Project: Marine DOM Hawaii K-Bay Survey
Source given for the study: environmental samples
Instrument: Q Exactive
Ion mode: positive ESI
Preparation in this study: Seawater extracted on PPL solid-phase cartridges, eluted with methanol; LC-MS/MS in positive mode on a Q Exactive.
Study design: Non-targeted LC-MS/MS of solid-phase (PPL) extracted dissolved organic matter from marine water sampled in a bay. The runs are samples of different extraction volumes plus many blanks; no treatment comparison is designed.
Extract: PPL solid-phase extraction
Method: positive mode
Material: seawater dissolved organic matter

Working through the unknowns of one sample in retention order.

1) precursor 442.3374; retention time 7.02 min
# MAJOR
117.0911 [C6H13O2+]
# MODERATE
175.1330 [C9H19O3+] 233.1751 [C12H25O4+] 425.3118 [C21H45O8+ loss of NH3]
# MINOR
115.0754 [C6H11O2+] 118.0943 176.1365 426.3177 101.0962 251.1845 187.1114 365.1620 425.1881 181.0856 414.1947 161.0962 99.0812 169.1013 407.1646 297.7791 214.8410 173.9828 135.0798 80.1001 77.0070 96.0060 79.9411
Assignment: [M+NH4]+ of C21H44O8, probably PPG (7), CC(O)COC(C)COC(C)COC(C)COC(C)COC(C)COC(C)CO. Confidence 0.74.
Candidates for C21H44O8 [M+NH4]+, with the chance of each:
- PPG (7), CC(O)COC(C)COC(C)COC(C)COC(C)COC(C)COC(C)CO: 74%
- CC(O)COCC(C)OCC(C)OCC(C)OCC(C)OCC(C)OCC(C)O: 4%
- something else: 22%

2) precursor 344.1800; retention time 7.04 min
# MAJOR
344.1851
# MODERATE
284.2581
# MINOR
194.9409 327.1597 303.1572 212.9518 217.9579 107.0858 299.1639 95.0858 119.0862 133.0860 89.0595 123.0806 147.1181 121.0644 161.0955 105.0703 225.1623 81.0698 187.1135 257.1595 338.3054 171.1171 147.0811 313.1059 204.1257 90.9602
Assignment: Small ions: 171.1171 C13H15+, 119.0862 C9H11+, 107.0858 C8H11+, 105.0703 C8H9+, 95.0858 C7H11+, 89.0595 C4H9O2+, 81.0698 C6H9+. No confident formula. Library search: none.

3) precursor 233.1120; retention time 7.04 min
# MAJOR
233.1110 [precursor] 151.0326 [C7H7N2S+ loss of C6H10]
# MODERATE
210.9505
# MINOR
84.9600 228.9615 152.0363 159.1170 [C12H15+ loss of CH2N2S] 83.0856 173.0964 187.1477 145.1010 88.0216 102.9705 105.0703 193.1307 124.0870 102.1404
Assignment: C13H17N2S+; most likely C13H16N2S as [M+H]+. No structure assigned. Confidence 0.83.

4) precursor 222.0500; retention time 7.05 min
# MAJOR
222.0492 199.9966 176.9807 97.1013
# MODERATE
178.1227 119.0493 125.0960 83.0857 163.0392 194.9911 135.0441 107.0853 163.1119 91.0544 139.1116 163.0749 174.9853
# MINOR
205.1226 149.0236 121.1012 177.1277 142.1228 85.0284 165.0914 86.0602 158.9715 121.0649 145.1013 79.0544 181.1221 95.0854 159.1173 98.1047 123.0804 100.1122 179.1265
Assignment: Ion formula probably C8H17BrNO+. This spectrum alone may not be enough to confirm it. Some main peaks are unassigned, so the spectrum may be mixed.

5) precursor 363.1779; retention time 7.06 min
# MAJOR
363.1780 [precursor] 179.1066 [C11H15O2+] 168.0658 345.1710 [C20H25O5+ loss of H2O] 149.0234 [C8H5O3+]
# MODERATE
90.9767 107.0856 [C8H11+] 299.1648 [C19H23O3+ loss of CH2O2 + H2O] 347.1500 [C19H23O6+ loss of CH4] 140.0707 133.1008 [C10H13+] 158.9643 121.1014 [C9H13+] 347.1864 317.1748 [C19H25O4+ loss of CH2O2] 271.1674 135.1171 [C10H15+] 161.0959 [C11H13O+] 199.1117 [C14H15O+] 345.1322 105.0700 [C8H9+] 109.1014 [C8H13+] 81.0702 [C6H9+] 211.1121 [C15H15O+]
# MINOR
329.1734 189.1271 [C13H17O+] 241.1248 173.1323 [C13H17+] 257.1542 [C17H21O2+] 245.9841 300.1669 149.0964 [C10H13O+] 346.2073 301.1455 301.1778 243.1007 [C15H15O3+]
Assignment: Ion formula probably C20H27O6+. A better scan would help confirm this. Confidence 0.86.

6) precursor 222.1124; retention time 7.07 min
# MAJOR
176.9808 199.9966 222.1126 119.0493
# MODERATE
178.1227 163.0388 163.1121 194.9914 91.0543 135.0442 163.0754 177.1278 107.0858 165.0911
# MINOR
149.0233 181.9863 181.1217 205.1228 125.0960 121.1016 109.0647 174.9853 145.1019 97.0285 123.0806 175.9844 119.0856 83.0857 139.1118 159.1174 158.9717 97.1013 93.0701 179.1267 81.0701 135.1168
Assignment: Ion formula probably C12H16NO3+.

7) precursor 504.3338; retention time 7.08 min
# MAJOR
110.0965 [C7H12N+] 504.3324 [precursor]
# MODERATE
486.3213 [C29H44NO5+ loss of H2O]
# MINOR
487.3247 111.1000 136.0620 430.3304 [C27H44NO3+ loss of C2H2O3] 81.0701 [C6H9+] 109.0649 107.0858 135.0808 93.0697 187.1116 119.0862 140.0684 123.1178 105.0700 163.1113
Assignment: C29H46NO6+; most likely C29H45NO6 as [M+H]+. No structure assigned. Confidence 0.87.

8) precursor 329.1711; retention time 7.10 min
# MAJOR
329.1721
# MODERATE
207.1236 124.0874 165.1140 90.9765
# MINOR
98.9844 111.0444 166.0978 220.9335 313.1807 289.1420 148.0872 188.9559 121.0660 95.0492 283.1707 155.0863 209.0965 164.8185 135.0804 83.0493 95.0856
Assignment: Composition C18H26NaO4+; not identified further. This ion alone may not settle the call.

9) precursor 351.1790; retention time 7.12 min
# MAJOR
101.0598 [C5H9O2+]
# MODERATE
351.1782 [precursor] 90.9768 311.0561 335.1485 [C18H23O6+ loss of CH4] 333.1694 [C19H25O5+ loss of H2O] 287.1640 [C18H23O3+ loss of CH2O2 + H2O]
# MINOR
107.0856 [C8H11+] 317.1731 205.1219 [C13H17O2+] 317.1389 [C18H21O5+ loss of CH6O] 121.1011 [C9H13+] 173.1332 [C13H17+] 187.1121 [C13H15O+] 185.1323 [C14H17+] 119.0859 [C9H11+] 255.1364 335.1845 271.1703 [C18H23O2+ loss of CH4O4] 289.1782 [C18H25O3+ loss of CH2O3] 277.1412 171.1169 [C13H15+] 333.2051 213.1282 [C15H17O+] 161.0969 [C11H13O+] 145.1010 [C11H13+] 307.1909 [C18H27O4+ loss of CO2] 289.1438 [C17H21O4+ loss of C2H6O2] 245.1175 [C15H17O3+] 137.0963 [C9H13O+] 201.1281 [C14H17O+] 175.1109 [C12H15O+] 131.0857 [C10H11+] 105.0701 [C8H9+] 243.1381 [C16H19O2+] 109.0655 [C7H9O+]
Assignment: Ion formula probably C19H27O6+. Confidence 0.86.

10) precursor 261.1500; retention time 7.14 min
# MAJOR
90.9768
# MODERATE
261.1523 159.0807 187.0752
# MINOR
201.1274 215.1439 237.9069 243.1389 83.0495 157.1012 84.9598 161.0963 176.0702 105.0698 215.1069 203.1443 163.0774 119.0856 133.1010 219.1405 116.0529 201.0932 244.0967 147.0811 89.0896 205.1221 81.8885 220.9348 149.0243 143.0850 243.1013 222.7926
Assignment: Composition C16H21O3+; not identified further.

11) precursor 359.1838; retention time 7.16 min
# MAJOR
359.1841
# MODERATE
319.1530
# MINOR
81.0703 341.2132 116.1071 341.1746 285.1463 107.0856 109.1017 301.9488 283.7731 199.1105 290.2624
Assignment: Ion formula probably C21H27O5+. A better scan would help confirm this.

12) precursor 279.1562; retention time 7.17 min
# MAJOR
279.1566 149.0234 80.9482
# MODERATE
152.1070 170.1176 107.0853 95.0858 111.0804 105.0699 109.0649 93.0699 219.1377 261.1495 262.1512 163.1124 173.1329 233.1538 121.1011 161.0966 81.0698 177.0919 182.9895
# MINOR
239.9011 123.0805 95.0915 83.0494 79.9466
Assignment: Small ions: 121.1011 C9H13+, 107.0853 C8H11+, 95.0858 C7H11+, 93.0699 C7H9+, 83.0494 C5H7O+, 81.0698 C6H9+. No confident formula. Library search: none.

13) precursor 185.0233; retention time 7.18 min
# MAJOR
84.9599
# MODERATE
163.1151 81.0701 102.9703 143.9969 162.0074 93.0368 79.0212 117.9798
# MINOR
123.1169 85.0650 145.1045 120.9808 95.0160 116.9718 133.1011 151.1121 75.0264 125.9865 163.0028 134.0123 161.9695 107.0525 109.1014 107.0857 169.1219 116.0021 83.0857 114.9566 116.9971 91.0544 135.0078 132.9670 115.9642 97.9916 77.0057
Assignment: Likely calcium adduct ion: CaC5H9N2O3+. A better scan would help confirm this. Confidence 0.91.

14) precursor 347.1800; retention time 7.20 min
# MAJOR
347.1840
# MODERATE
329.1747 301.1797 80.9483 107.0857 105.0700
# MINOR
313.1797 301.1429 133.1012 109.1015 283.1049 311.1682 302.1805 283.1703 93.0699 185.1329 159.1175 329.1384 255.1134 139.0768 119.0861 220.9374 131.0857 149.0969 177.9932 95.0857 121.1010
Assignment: Small ions: 159.1175 C12H15+, 149.0969 C10H13O+, 133.1012 C10H13+, 131.0857 C10H11+, 121.1010 C9H13+, 119.0861 C9H11+, 109.1015 C8H13+, 107.0857 C8H11+, 105.0700 C8H9+, 95.0857 C7H11+, 93.0699 C7H9+. No confident formula. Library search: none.

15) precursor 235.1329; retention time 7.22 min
# MAJOR
235.1327 [precursor] 177.0911 [C11H13O2+ loss of C3H6O]
# MODERATE
212.9643 177.0549 [C10H9O3+ loss of C4H10] 84.9599 179.1068 [C11H15O2+ loss of C3H4O] 230.9572 170.9580 212.9463
# MINOR
217.1236 [C14H17O2+ loss of H2O] 184.9691 163.1125 [C11H15O+ loss of C3H4O2] 178.0946 105.0698 [C8H9+] 109.9584 149.0598 [C9H9O2+ loss of C5H10O] 147.1172 [C11H15+ loss of C3H4O3] 168.9746 193.0626 189.0906 [C12H13O2+ loss of C2H6O] 175.1111 [C12H15O+ loss of C2H4O2] 189.1279 [C13H17O+ loss of CH2O2] 175.1485 133.1010 [C10H13+] 107.0854 [C8H11+] 93.0703 [C7H9+] 119.0856 [C9H11+] 161.0604 [C10H9O2+ loss of C4H10O] 149.0955 [C10H13O+ loss of C4H6O2] 123.0805 [C8H11O+] 187.8416 91.0542 [C7H7+] 117.0706 [C9H9+]
Assignment: C14H19O3+; most likely C14H18O3 as [M+H]+. No structure assigned. Confidence 0.84.
